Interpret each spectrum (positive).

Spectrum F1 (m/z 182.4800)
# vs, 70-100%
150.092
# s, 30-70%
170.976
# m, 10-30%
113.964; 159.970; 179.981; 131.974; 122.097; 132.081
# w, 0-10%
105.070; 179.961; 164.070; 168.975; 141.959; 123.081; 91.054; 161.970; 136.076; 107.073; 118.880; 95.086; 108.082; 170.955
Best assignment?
Formula: undetermined. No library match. Elutes at 5.9 min.

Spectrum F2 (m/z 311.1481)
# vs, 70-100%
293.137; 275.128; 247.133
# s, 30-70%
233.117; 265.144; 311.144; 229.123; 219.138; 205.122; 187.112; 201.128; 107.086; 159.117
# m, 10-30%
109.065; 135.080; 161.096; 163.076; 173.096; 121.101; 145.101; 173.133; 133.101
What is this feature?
Precursor loses H2O to 293.137, 2 H2O to 275.128, CH2O2 to 265.144, CH2O2 + H2O to 247.133. Low-mass fragments fit 173.133 C13H17+, 159.117 C12H15+, 135.080 C9H11O+, 133.101 C10H13+, 121.101 C9H13+, 109.065 C7H9O+, 107.086 C8H11+. Formula: undetermined. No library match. Elutes at 5.7 min.

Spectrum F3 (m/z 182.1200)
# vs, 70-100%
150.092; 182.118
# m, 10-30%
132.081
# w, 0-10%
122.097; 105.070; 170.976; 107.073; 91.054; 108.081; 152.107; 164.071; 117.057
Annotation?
Likely formula C10H15NO2 ([M+H]+, ion C10H16NO2+). Elutes at 5.9 min.
Peak formulas, by exact mass: 182.118: precursor; 150.092: C9H12NO+ (CH4O lost); 132.081: C9H10N+ (CH6O2 lost); 122.097: C8H12N+ (C2H4O2 lost); 105.070: C8H9+ (C2H7NO2 lost)

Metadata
Source given for the study: environmental samples
Acquired on: Q Exactive
Extract: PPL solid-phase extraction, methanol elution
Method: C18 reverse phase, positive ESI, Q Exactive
Latitude and longitude as deposited: 34.85 N, 121.59 W
Material: seawater dissolved organic matter
Data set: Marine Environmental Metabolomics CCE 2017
